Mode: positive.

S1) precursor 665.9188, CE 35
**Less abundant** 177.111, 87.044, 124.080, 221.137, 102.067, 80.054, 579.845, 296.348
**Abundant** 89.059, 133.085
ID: No confident match or formula. The spectrum may be mixed. tR 445 s.

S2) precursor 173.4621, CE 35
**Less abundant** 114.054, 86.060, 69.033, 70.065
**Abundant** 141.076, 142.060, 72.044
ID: No confident match or formula. The spectrum may be mixed. tR 445 s.

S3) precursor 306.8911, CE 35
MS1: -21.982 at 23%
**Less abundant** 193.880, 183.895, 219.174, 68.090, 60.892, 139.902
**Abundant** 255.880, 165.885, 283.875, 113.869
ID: Reads as inorganic or metal-containing ion. tR 445 s.

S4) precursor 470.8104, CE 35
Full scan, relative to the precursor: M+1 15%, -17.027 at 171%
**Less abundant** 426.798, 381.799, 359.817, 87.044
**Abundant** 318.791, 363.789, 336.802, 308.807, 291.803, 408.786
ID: Reads as inorganic or metal-containing ion. tR 446 s.

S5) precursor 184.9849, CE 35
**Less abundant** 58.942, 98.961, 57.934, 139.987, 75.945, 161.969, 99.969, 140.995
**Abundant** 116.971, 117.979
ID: Reads as inorganic or metal-containing ion. tR 446 s.

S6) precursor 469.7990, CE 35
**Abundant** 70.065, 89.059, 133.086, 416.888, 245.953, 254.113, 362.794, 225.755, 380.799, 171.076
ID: Reads as inorganic or metal-containing ion. A better scan would help confirm this. The spectrum may be mixed. tR 446 s.

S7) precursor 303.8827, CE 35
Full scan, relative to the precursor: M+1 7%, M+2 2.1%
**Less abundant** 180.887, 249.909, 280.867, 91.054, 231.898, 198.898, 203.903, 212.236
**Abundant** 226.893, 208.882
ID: Reads as inorganic or metal-containing ion. tR 446 s.

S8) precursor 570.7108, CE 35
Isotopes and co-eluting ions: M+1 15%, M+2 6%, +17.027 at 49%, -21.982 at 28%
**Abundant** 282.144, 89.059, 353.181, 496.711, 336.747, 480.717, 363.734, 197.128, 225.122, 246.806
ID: Reads as inorganic or metal-containing ion. A better scan would help confirm this. tR 446 s.

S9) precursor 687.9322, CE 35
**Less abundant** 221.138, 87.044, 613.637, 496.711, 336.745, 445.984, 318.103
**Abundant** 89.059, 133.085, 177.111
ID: No annotation. The spectrum may be mixed. tR 446 s.

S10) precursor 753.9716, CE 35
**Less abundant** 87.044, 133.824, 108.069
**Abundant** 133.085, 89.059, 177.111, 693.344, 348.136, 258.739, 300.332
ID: No confident match or formula. The spectrum may be mixed. tR 447 s.

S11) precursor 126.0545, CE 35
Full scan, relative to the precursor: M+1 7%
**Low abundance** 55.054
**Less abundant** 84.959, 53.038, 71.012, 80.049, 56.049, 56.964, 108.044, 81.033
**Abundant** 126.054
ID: Likely formula C6H7NO2 ([M+H]+, ion C6H8NO2+). tR 447 s.
Peak formulas, by exact mass: m/z 53.038 C4H5+ (C2H3NO2 lost); m/z 55.054 C4H7+ (C2HNO2 lost); m/z 56.049 C3H6N+ (C3H2O2 lost); m/z 71.012 C3H3O2+ (C3H5N lost); m/z 80.049 C5H6N+ (CH2O2 lost); m/z 81.033 C5H5O+ (CH3NO lost); m/z 108.044 C6H6NO+ (H2O lost); m/z 126.054 C6H8NO2+ (precursor)
Structure candidates for C6H7NO2 [M+H]+, most likely first: 7-methyl-4H-1,4-oxazepin-5-one, CC1=CC(=O)NC=CO1: 0.09; 2-methyl-4H-1,4-oxazepin-5-one, CC1=CNC(=O)C=CO1: 0.06; Cc1occc(=O)c1N (in silico): 0.04; 2-methyl-1,4-oxazepin-6-ol, CC1=CN=CC(O)=CO1: 0.03; Cc1c(N)occc1=O (in silico): 0.03; something else: 0.75

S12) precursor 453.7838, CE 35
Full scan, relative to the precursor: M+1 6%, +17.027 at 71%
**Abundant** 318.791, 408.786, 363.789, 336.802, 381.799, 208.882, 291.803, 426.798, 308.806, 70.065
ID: Reads as inorganic or metal-containing ion. tR 447 s.

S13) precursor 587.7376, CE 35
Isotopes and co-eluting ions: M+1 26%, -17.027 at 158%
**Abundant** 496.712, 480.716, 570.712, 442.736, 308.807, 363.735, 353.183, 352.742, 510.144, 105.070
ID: Reads as inorganic or metal-containing ion. tR 448 s.

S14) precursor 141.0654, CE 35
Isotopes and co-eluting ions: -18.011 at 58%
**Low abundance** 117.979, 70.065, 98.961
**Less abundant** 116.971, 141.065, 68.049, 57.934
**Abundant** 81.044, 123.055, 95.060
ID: Tentatively imidazole propionate, O=C(O)CCc1c[nH]cn1 (C6H8N2O2, [M+H]+). Class: Azoles. tR 448 s.
Peak formulas, by exact mass: m/z 68.049 C4H6N+ (C2H3NO2 lost); m/z 81.044 C4H5N2+ (C2H4O2 lost); m/z 95.060 C5H7N2+ (CH2O2 lost); m/z 123.055 C6H7N2O+ (H2O lost); m/z 141.065 C6H9N2O2+ (precursor)
Structure candidates for C6H8N2O2 [M+H]+, most likely first: imidazole propionate, O=C(O)CCc1c[nH]cn1: 0.52; 2-(1,2-dihydropyrazin-2-yl)acetic acid, O=C(O)CC1C=NC=CN1: 0.05; something else: 0.43

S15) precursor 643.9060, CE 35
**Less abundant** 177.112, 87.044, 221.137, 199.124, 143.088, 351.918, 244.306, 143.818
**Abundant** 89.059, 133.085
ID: Not annotated. The spectrum may be mixed. tR 448 s.

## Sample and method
Organism: Homo sapiens
Acquired on: Obitrap ID-X Tribrid
Study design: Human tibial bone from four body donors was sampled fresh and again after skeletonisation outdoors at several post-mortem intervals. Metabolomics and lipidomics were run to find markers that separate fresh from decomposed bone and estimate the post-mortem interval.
Material: tibial bone
Decomposition stage: Skeletonised
Time: 790 days post-mortem
Clinical group: deceased body donor
Method: HILIC, positive ESI, metabolomics
Project: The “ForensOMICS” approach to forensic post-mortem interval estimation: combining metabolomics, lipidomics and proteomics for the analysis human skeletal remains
